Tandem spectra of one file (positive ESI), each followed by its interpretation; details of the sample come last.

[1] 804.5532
strong (>30%): 146.9818 [C2H5NaO4P+] 621.4878 745.4791 [C41H71NaO8P+] 746.4805 804.5528 [C44H80NNaO8P+ precursor]
medium (5-30%): 164.9928 [C2H7NaO5P+] 184.0724 599.5034 600.5084 [C33H72NNaO4P+] 622.4896 623.4963 747.4893
weak (<5%): 86.0963 147.9868 263.2408 465.2403 [C25H38O6P+] 601.5041 619.4787 745.3928 748.4853 802.5413 802.5783
Annotation: Tentatively the lipid PC 36:4 (C44H80NO8P, [M+Na]+). Retention 777 s.

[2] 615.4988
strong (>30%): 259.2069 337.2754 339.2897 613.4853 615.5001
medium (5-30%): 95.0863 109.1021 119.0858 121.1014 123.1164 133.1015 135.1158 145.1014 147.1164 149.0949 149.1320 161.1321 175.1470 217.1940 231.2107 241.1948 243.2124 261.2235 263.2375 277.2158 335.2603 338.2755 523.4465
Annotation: Ion formula C39H67O5+; adduct and structure open. Retention 638 s.

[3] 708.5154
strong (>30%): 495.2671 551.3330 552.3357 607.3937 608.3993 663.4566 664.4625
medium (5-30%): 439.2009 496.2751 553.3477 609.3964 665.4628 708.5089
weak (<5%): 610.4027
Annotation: Mass differences fit C2H7N to 663.4566. Tentative formulas, best first: C51H66NO+ 0.31. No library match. Retention 710 s.

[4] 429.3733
strong (>30%): 165.0914 [C10H13O2+]
medium (5-30%): 149.0964 [C10H13O+] 163.1103 164.0800 166.0953 175.1090 177.0883 191.1043 205.1292 219.1379 [C14H19O2+] 233.1511
Annotation: Ion formula C29H49O2+; adduct and structure open. Class: Prenol lipids. A better scan would help confirm this. Retention 676 s.
Ranked candidates for C29H48O2 [M+H]+: Cc1c(C)c2c(c(C)c1O)CCC(C)(C=CCC(C)CCCC(C)CCCC(C)C)O2, p=23% | other, p=77%

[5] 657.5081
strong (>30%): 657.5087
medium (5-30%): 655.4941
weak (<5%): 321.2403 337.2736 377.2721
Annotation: Ion formula C39H70NaO6+; adduct and structure open. A better scan would help confirm this. Retention 667 s.

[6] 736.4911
strong (>30%): 599.5051
medium (5-30%): 263.2367 [C18H31O+] 306.2794 [C20H36NO+] 337.2740 [C21H37O3+] 339.2904 [C21H39O3+] 600.5087
weak (<5%): 81.0699 95.0857 109.1009 121.1010 123.1161 135.1171 137.1328 149.1332 163.1476 164.0089 175.1478 177.1643 245.2270 338.2792 573.4849 595.4704 596.4738 601.5110 693.4484 736.4911 [C39H72NNaO8P+ precursor]
Annotation: Likely formula C39H72NO8P ([M+Na]+, ion C39H72NNaO8P+). Class: Glycerophospholipids. A better scan would help confirm this. Retention 687 s.

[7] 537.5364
strong (>30%): 282.2800 [C18H36NO+]
medium (5-30%): 281.2959 [C18H37N2+] 283.2838 299.3070
weak (<5%): 300.3196 535.3268 537.5421
Annotation: [M+H]+ of C34H68N2O2; a weak lead is N-[2-(hexadecanoylamino)ethyl]hexadecanamide, CCCCCCCCCCCCCCCC(=O)NCCNC(=O)CCCCCCCCCCCCCCC or something close to it. Class: Fatty Acyls. Retention 718 s.
Ranked candidates for C34H68N2O2 [M+H]+: N-[2-(hexadecanoylamino)ethyl]hexadecanamide, CCCCCCCCCCCCCCCC(=O)NCCNC(=O)CCCCCCCCCCCCCCC, p=68% | other, p=32%

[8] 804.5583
strong (>30%): 146.9822 184.0741 [C5H15NO4P+] 621.4887 [C41H65O4+] 745.4816 [C43H70O8P+] 804.5558 [C46H79NO8P+ precursor]
medium (5-30%): 86.0976 185.0782 263.2347 597.4894 [C39H65O4+] 598.4984 599.5052 600.5123 619.4726 [C41H63O4+] 622.4912 743.4664 746.4842 747.4995 802.5374
weak (<5%): 465.2473 623.5024
Annotation: Likely the lipid PC 38:7 (C46H78NO8P, [M+H]+). A better scan would help confirm this. Retention 702 s.

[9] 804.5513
strong (>30%): 146.9815 [C2H5NaO4P+] 621.4855 622.4908 [C35H70NNaO4P+] 745.4776 [C41H71NaO8P+] 746.4797 804.5545 [C44H80NNaO8P+ precursor]
medium (5-30%): 86.0970 [C5H12N+] 184.0740 599.5013 600.5080 [C33H72NNaO4P+] 623.4926 747.4870
weak (<5%): 147.9848 164.9939 263.2391 465.2361 [C23H39NaO6P+] 601.5135 743.4617
Annotation: Tentatively the lipid PC 36:4 (C44H80NO8P, [M+Na]+). Retention 743 s.

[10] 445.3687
strong (>30%): 139.0748 [C8H11O2+] 149.0232 [C8H5O3+] 165.0913 [C10H13O2+] 203.1097 217.1222 [C14H17O2+] 428.3663 [C29H48O2+•]
medium (5-30%): 95.0859 [C7H11+] 107.0876 137.0613 149.0975 149.1308 151.0740 163.1470 164.0838 175.0756 [C11H11O2+] 175.1118 [C12H15O+] 176.0846 178.0941 179.0698 [C10H11O3+] 189.0925 204.1143 [C13H16O2+•] 205.1223 [C13H17O2+] 307.2979 399.3623 [C28H47O+] 417.3791 429.3730 443.3351 445.3679 [C29H49O3+ precursor]
Annotation: Ion formula probably C29H49O3+. Retention 640 s.

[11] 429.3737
strong (>30%): 165.0910 [C10H13O2+]
medium (5-30%): 149.0961 [C10H13O+] 151.0757 [C9H11O2+] 163.1117 [C11H15O+] 166.0943 167.0703 175.1121 [C12H15O+] 177.0909 [C11H13O2+] 191.1063 [C12H15O2+] 205.1224 [C13H17O2+] 219.1378 [C14H19O2+] 233.1536 [C15H21O2+] 429.3734 [C29H49O2+ precursor]
weak (<5%): 135.0806 [C9H11O+] 137.0588 137.0960 [C9H13O+] 139.0753 165.0583 177.1272 179.1070 187.1120 189.1277 201.1275 203.1066 206.1259 207.1018 247.1690 289.2166
Annotation: Ion formula probably C29H49O2+. Retention 642 s.
Ranked candidates: Cc1c(C)c2c(c(C)c1O)C=CC(C)(CCCC(C)CCCC(C)CCCC(C)C)O2 as [M+H]+, p=30% | Tocopherylquinone, CC1=C(C)C(=O)C(CCC(C)(O)CCCC(C)CCCC(C)CCCC(C)C)=C(C)C1=O as [M+H-H2O]+, p=7% | other, p=63%

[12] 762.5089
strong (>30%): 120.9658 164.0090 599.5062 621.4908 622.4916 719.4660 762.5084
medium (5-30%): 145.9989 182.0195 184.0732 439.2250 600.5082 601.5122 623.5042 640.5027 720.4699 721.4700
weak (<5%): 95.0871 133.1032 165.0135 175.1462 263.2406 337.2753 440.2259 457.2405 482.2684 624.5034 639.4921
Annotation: Ion formula C41H74NNaO8P+; adduct and structure open. Retention 651 s.

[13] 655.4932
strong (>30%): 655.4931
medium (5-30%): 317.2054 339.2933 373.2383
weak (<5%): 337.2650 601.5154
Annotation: Ion formula probably C39H68NaO6+. A better scan would help confirm this. Retention 661 s.

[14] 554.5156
strong (>30%): 124.0869 125.0825 262.2545 280.2630 [C18H34NO+] 298.2751 [C18H36NO2+] 316.2867 536.5051 [C34H66NO3+] 537.5092
medium (5-30%): 95.0841 109.1012 [C8H13+] 123.0924 167.0691 207.1011 250.2534 [C17H32N+] 251.2511 256.2638 [C16H34NO+] 263.2527 281.2649 299.2767 317.2876 431.3532 432.3535 518.4946 [C34H64NO2+] 538.5063 551.3563 551.6349 552.3905 554.5228
Annotation: Ion formula C34H68NO4+; adduct and structure open. Class: Sphingolipids. A better scan would help confirm this. Retention 643 s.

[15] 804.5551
strong (>30%): 146.9828 599.5076 [C42H65NO+•] 621.4887 [C41H65O4+] 745.4822 746.4859 [C41H72NaO8P+•] 804.5547 [C44H80NNaO8P+ precursor]
medium (5-30%): 86.0959 [C5H12N+] 164.9940 184.0744 465.2342 600.5092 619.4711 622.4920 623.4982 747.4844
weak (<5%): 141.1033 147.9851 185.0769 263.2377 [C18H31O+] 466.2440 502.3359 601.5161 620.4767 622.4139 743.4744 744.4695 748.4732 802.5410
Annotation: Ion formula C44H80NNaO8P+; adduct and structure open. Class: Glycerophospholipids. Retention 712 s.

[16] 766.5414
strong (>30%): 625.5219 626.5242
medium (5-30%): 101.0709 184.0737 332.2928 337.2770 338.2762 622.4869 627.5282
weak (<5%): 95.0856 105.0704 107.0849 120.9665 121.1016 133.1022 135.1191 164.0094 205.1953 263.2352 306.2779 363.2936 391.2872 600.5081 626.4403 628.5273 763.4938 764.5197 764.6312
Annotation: Ion formula C43H77NO8P+; adduct and structure open. Retention 715 s.

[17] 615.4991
strong (>30%): 135.1156 179.1434 [C12H19O+] 261.2207 [C18H29O+] 277.2170 [C18H29O2+] 337.2738 [C21H37O3+] 613.4820 615.4986 [C39H67O5+ precursor]
medium (5-30%): 93.0701 [C7H9+] 95.0864 [C7H11+] 107.0865 121.1017 [C9H13+] 123.1164 [C9H15+] 131.0856 [C10H11+] 133.1011 [C10H13+] 145.1030 147.1169 [C11H15+] 149.1319 [C11H17+] 161.1321 [C12H17+] 163.1465 180.1458 259.2057 [C18H27O+] 263.2399 278.2214 335.2592 [C21H35O3+] 339.2868 523.4490 [C36H59O2+] 541.4604 [C36H61O3+] 597.4844
Annotation: Ion formula probably C39H67O5+. Class: Glycerolipids. Retention 633 s.

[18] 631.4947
strong (>30%): 179.1430 [C12H19O+] 277.2167 [C18H29O2+] 337.2742 [C21H37O3+] 351.2524 [C21H35O4+] 613.4835 [C39H65O5+]
medium (5-30%): 93.0697 [C7H9+] 95.0854 [C7H11+] 99.0807 [C6H11O+] 107.0850 [C8H11+] 109.1000 121.1013 [C9H13+] 133.0991 135.1169 [C10H15+] 147.1170 [C11H15+] 149.1323 [C11H17+] 151.1123 [C10H15O+] 161.1325 [C12H17+] 180.1463 221.1541 [C14H21O2+] 235.1704 259.2052 [C18H27O+] 278.2200 335.2586 [C21H35O3+] 338.2781 352.2586 614.4871 615.4891 629.4743
Annotation: Ion formula probably C39H67O6+. Retention 632 s.

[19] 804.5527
strong (>30%): 146.9817 [C2H5NaO4P+] 621.4855 745.4796 [C41H71NaO8P+] 804.5523 [C44H80NNaO8P+ precursor]
medium (5-30%): 86.0962 [C5H12N+] 164.9920 [C2H7NaO5P+] 184.0734 465.2374 [C23H39NaO6P+] 599.5048 [C39H67O4+] 600.5080 622.4874 623.4936 746.4821 747.4830
weak (<5%): 109.1021 147.9819 263.2405 439.2174 466.2421 502.3315 524.3163 601.5167 619.4676 620.4703 743.4671 746.3935 802.5490 802.6147
Annotation: Tentatively the lipid PC 36:4 (C44H80NO8P, [M+Na]+). Retention 778 s.

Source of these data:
Source given for the study: food metagenome
MS platform: maXis
Run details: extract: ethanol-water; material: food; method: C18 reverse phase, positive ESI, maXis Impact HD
Project: GFOP - Food - Plate1-26;28
Tags: Food, Global FoodOmics, GFOP, Beverage
